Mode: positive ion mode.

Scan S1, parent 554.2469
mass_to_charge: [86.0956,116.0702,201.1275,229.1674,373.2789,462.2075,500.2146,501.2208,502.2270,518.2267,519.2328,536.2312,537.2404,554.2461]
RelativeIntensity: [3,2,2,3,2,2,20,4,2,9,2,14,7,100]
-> Neutral losses: 2 H2O to 518.2267, 3 H2O to 500.2146. Fragments with one fitting formula: 116.0702 C5H10NO2+, 86.0956 C5H12N+. Possible markers: 86.0956 (leucine or isoleucine immonium). Candidate ion formulas, none certain: C23H40NO14+ (score 0.33, explains 93%). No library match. Elutes at 273 s.

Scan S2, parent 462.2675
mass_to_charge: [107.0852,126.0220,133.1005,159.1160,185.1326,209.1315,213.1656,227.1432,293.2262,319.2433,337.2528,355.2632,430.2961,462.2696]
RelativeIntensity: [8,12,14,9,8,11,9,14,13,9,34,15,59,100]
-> Composition C26H40NO4S+; not identified further. This scan alone may not settle the call. Elutes at 275 s.

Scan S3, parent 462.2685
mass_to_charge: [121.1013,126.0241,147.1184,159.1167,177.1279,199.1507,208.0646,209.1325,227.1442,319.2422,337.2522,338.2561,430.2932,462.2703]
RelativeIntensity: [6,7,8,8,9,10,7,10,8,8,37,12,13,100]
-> Fragments: 430.2932 C26H40NO4+, 337.2522 C24H33O+, 209.1325 C16H17+, 177.1279 C12H17O+. Tentative composition C26H40NO4S+. May be an in-source fragment. Elutes at 276 s.

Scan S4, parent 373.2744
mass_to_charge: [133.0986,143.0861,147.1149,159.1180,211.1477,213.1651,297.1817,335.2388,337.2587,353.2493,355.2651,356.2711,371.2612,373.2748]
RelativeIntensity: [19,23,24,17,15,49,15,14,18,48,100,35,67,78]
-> Neutral losses: H2O to 355.2651. Fragment formulas: 355.2651 C24H35O2+, 213.1651 C16H21+. Tentative composition C24H37O3+. Elutes at 277 s.

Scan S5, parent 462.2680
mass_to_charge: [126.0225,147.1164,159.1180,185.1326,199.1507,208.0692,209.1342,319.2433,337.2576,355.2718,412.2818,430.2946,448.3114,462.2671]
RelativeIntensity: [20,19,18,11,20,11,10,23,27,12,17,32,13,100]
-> Tentative composition C26H40NO4S+. This scan alone may not settle the call. Elutes at 277 s.

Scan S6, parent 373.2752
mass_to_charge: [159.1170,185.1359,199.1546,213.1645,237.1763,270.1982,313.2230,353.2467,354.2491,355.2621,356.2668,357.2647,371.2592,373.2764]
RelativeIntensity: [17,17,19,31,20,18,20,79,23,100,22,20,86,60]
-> Neutral losses: H2O to 355.2621. Peaks explained: 355.2621 C24H35O2+, 213.1645 C16H21+, 159.1170 C12H15+. Tentative composition C24H37O3+. Elutes at 279 s.

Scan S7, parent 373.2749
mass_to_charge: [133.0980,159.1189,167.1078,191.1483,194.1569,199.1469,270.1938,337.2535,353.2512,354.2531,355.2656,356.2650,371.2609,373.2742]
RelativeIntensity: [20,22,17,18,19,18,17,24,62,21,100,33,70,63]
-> Neutral losses: H2O to 355.2656, 2 H2O to 337.2535. Fragments: 355.2656 C24H35O2+, 337.2535 C24H33O+, 199.1469 C15H19+, 159.1189 C12H15+. Tentative composition C24H37O3+. Elutes at 281 s.

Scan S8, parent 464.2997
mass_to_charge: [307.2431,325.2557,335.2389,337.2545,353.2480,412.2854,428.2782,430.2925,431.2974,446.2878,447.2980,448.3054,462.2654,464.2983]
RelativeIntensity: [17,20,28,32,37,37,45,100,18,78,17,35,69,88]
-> Neutral losses: H2O to 446.2878, 2 H2O to 428.2782. Main product ions: 446.2878 C26H40NO5+, 428.2782 C26H38NO4+, 353.2480 C24H33O2+, 337.2545 C24H33O+, 335.2389 C24H31O+, 325.2557 C23H33O+. Likely formula C26H41NO6 ([M+H]+, ion C26H42NO6+). Elutes at 282 s.
Candidates for C26H41NO6 [M+H]+, with the chance of each: 7-oxo-glycodeoxycholate, CC(CCC(=O)NCC(=O)O)C1CCC2C3C(=O)CC4CC(O)CCC4(C)C3CC(O)C12C 0.29; CC(CCC(=O)NCC(=O)O)C1CCC2C3C(=O)C(O)C4CC(O)CCC4(C)C3CCC12C (in silico) 0.03; other 0.68

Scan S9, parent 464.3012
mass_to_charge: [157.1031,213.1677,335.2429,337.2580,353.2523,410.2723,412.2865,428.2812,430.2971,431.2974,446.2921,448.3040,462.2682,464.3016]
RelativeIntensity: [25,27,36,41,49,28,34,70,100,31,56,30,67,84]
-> Neutral losses: H2O to 446.2921, 2 H2O to 428.2812, 3 H2O to 410.2723. Likely formula C26H41NO6 ([M+H]+, ion C26H42NO6+). Class: Steroids and steroid derivatives. Elutes at 283 s.
Candidates for C26H41NO6 [M+H]+, with the chance of each: 7-oxo-glycodeoxycholate, CC(CCC(=O)NCC(=O)O)C1CCC2C3C(=O)CC4CC(O)CCC4(C)C3CC(O)C12C 0.29; CC(CCC(=O)NCC(=O)O)C1CCC2C3C(=O)C(O)C4CC(O)CCC4(C)C3CCC12C (in silico) 0.03; other 0.68

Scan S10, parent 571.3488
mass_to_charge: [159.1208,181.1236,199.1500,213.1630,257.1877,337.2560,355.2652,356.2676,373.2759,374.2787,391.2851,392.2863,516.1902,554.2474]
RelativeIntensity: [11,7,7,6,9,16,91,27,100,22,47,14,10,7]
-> Neutral losses: C6H12O6 to 391.2851. Fragment formulas: 391.2851 C24H39O4+, 373.2759 C24H37O3+, 337.2560 C17H37O6+, 199.1500 C15H19+. [M+H]+ of C30H50O10; a weak lead is CC(CCC(=O)O)C1CCC2C3C(O)CC4CC(OC5OC(CO)C(O)C(O)C5O)CCC4(C)C3CC(O)C12C or something close to it. Elutes at 284 s.

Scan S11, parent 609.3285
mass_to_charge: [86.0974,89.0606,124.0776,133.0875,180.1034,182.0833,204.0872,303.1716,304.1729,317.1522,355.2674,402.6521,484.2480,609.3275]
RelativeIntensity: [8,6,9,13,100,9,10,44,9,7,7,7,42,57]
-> Likely formula C33H44N4O7 ([M+H]+, ion C33H45N4O7+). This scan alone may not settle the call. Elutes at 288 s.

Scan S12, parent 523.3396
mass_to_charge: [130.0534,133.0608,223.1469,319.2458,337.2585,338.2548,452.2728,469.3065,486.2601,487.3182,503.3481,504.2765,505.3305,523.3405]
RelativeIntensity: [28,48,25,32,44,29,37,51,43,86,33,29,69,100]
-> Neutral losses: H2O to 505.3305, 2 H2O to 487.3182, 3 H2O to 469.3065. Main product ions: 505.3305 C28H45N2O6+, 487.3182 C28H43N2O5+, 469.3065 C28H41N2O4+. Tentative composition C28H47N2O7+. Elutes at 292 s.

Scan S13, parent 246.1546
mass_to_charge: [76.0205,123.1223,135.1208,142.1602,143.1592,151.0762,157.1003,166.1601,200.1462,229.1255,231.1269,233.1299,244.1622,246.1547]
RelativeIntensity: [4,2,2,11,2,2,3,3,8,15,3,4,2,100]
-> Peaks explained: 229.1255 C12H21O2S+, 200.1462 C11H22NS+, 166.1601 C11H20N+, 142.1602 C9H20N+, 76.0205 C2H6NS+. Tentatively 2-octyl-1,3-thiazolidine-4-carboxylic acid, CCCCCCCCC1NC(C(=O)O)CS1 (C12H23NO2S, [M+H]+). Elutes at 294 s.
Candidates for C12H23NO2S [M+H]+, with the chance of each: 2-octyl-1,3-thiazolidine-4-carboxylic acid, CCCCCCCCC1NC(C(=O)O)CS1 0.62; other 0.38

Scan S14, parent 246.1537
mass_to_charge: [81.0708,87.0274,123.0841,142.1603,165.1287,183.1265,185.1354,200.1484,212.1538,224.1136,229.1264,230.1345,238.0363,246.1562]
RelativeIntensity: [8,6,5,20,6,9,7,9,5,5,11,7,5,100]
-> Neutral losses: NH3 to 229.1264, CH2O2 to 200.1484. Tentatively 2-octyl-1,3-thiazolidine-4-carboxylic acid, CCCCCCCCC1NC(C(=O)O)CS1 (C12H23NO2S, [M+H]+). This scan alone may not settle the call. Elutes at 296 s.
Candidates for C12H23NO2S [M+H]+, with the chance of each: 2-octyl-1,3-thiazolidine-4-carboxylic acid, CCCCCCCCC1NC(C(=O)O)CS1 0.64; other 0.36

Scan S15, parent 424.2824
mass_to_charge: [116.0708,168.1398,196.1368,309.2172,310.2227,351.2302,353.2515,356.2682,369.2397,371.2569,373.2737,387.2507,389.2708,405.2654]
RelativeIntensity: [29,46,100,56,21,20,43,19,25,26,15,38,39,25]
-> Likely formula C22H37N3O5 ([M+H]+, ion C22H38N3O5+). Elutes at 296 s.

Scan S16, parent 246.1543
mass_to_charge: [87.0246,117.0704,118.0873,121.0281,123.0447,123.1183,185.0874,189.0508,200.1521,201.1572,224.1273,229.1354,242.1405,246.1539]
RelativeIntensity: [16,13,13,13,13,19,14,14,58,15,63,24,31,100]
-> Composition C12H24NO2S+; not identified further. This scan alone may not settle the call. Elutes at 297 s.

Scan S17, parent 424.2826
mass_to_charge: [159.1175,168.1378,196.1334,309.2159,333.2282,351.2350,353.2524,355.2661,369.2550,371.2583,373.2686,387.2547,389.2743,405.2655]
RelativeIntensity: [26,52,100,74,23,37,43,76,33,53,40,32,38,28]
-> Likely formula C22H37N3O5 ([M+H]+, ion C22H38N3O5+). This scan alone may not settle the call. Elutes at 297 s.

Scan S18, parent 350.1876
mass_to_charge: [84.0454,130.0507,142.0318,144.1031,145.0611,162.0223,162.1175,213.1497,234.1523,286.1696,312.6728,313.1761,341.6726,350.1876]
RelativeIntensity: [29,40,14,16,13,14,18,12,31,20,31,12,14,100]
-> Neutral losses: CH2O2 + H2O to 286.1696. Fragments with one fitting formula: 84.0454 C4H6NO+. Possible markers: 84.0454 (glutamate or glutamine fragment). Formula: undetermined. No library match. Elutes at 298 s.

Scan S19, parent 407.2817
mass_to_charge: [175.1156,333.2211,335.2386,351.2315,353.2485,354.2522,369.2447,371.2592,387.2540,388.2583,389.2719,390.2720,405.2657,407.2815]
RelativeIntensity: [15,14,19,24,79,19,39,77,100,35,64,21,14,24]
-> Neutral losses: H2O to 389.2719, 2 H2O to 371.2592, 3 H2O to 353.2485. Peaks explained: 389.2719 C24H37O4+, 371.2592 C24H35O3+, 353.2485 C24H33O2+, 335.2386 C24H31O+. Likely formula C24H38O5 ([M+H]+, ion C24H39O5+). Elutes at 299 s.

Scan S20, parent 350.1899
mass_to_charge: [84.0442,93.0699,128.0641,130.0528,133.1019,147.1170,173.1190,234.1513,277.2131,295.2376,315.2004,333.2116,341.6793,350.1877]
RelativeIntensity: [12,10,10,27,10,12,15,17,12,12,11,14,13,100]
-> Formula: undetermined. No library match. Elutes at 299 s.

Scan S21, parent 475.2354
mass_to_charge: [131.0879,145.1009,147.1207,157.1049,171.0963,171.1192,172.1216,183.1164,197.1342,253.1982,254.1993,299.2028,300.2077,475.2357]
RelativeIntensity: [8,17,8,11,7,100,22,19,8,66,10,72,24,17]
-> Neutral losses: C6H8O6 to 299.2028. Assigned ions: 299.2028 C20H27O2+, 171.1192 C13H15+. Likely formula C26H34O8 ([M+H]+, ion C26H35O8+). Elutes at 299 s.

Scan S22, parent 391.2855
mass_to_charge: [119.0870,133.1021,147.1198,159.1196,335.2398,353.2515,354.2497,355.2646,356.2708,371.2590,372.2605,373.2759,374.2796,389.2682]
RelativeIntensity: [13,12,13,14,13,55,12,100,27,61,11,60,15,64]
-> Neutral losses: H2O to 373.2759, 2 H2O to 355.2646. Fragments: 373.2759 C24H37O3+, 355.2646 C24H35O2+, 133.1021 C10H13+, 119.0870 C9H11+. Composition C24H39O4+; not identified further. Elutes at 300 s.

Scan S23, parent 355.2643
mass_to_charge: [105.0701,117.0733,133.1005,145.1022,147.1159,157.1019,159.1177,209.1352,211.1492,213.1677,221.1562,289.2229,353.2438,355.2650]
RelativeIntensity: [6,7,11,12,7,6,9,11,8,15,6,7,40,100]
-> Assigned ions: 211.1492 C16H19+, 209.1352 C16H17+, 159.1177 C12H15+, 147.1159 C11H15+, 145.1022 C11H13+, 133.1005 C10H13+. Tentative composition C24H35O2+. Elutes at 300 s.

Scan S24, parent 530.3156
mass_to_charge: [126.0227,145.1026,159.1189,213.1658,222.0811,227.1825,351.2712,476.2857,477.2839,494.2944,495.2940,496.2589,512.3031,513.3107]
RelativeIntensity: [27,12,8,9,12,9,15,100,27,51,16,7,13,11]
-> Neutral losses: H2O to 512.3031, 2 H2O to 494.2944, 3 H2O to 476.2857. Fragment formulas: 494.2944 C27H44NO5S+, 476.2857 C27H42NO4S+. Likely formula C27H47NO7S ([M+H]+, ion C27H48NO7S+). Elutes at 300 s.
Candidates for C27H47NO7S [M+H]+, with the chance of each: CC(CCC(=O)N(C)CCS(=O)(=O)O)C1CCC2C3C(O)CC4CC(O)CCC4(C)C3CC(O)C12C 0.19; CC(CCC(=O)N(C)CCS(=O)(=O)O)C1CCC2C3C(O)C(O)C4CC(O)CCC4(C)C3CCC12C 0.06; CCC12C(O)CC3C(C(O)CC4CC(O)CCC43C)C1CCC2C(C)CCC(=O)NCCS(=O)(=O)O 0.05; CC(CS(=O)(=O)O)NC(=O)CCC(C)C1CCC2C3C(O)CC4CC(O)CCC4(C)C3CC(O)C12C 0.04; CC(CCC(=O)NCC(C)S(=O)(=O)O)C1CCC2C3C(O)CC4CC(O)CCC4(C)C3CC(O)C12C 0.04; other 0.62

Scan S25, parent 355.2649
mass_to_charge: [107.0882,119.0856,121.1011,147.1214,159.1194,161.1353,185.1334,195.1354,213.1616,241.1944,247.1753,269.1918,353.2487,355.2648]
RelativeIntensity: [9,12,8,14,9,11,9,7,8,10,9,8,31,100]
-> Tentative composition C24H35O2+. Elutes at 301 s.

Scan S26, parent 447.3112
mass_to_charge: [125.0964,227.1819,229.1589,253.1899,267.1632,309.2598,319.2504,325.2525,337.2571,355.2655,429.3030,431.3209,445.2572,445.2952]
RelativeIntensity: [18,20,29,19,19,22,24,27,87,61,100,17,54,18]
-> Neutral losses: H2O to 429.3030. Assigned ions: 429.3030 C27H41O4+, 355.2655 C24H35O2+, 337.2571 C24H33O+. Tentative composition C27H43O5+. Class: Steroids and steroid derivatives. Elutes at 302 s.

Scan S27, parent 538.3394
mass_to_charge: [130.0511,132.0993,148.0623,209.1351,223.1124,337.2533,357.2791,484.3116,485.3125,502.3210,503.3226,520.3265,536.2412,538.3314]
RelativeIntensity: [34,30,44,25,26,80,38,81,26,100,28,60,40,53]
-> Neutral losses: H2O to 520.3265, 2 H2O to 502.3210, 3 H2O to 484.3116. Formula: undetermined. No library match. Elutes at 305 s.

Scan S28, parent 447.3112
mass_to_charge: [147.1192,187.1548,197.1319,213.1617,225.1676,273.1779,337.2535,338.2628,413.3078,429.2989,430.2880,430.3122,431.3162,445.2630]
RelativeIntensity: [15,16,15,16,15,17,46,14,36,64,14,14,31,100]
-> Neutral losses: H2O to 429.2989. Tentative composition C27H43O5+. This scan alone may not settle the call. Elutes at 305 s.

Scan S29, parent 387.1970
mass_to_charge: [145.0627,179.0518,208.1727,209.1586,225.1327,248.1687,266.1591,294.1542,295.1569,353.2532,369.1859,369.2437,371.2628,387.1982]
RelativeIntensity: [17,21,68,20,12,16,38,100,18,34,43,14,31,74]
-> Neutral losses: H2O to 369.1859. Candidate ion formulas, none certain: C18H31N2O5S+ (score 0.17, explains 69%). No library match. Elutes at 305 s.

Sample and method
Organism or sample type: Mus musculus
Acquired on: maXis
Health: SI, NASH, obese
Extract: ethanol-water (9:1)
Treatment: high-fat diet
Method: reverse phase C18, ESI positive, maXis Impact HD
Material: feces
Strain: C57Bl/6
Antibiotics: none
Time: 11 months
Title: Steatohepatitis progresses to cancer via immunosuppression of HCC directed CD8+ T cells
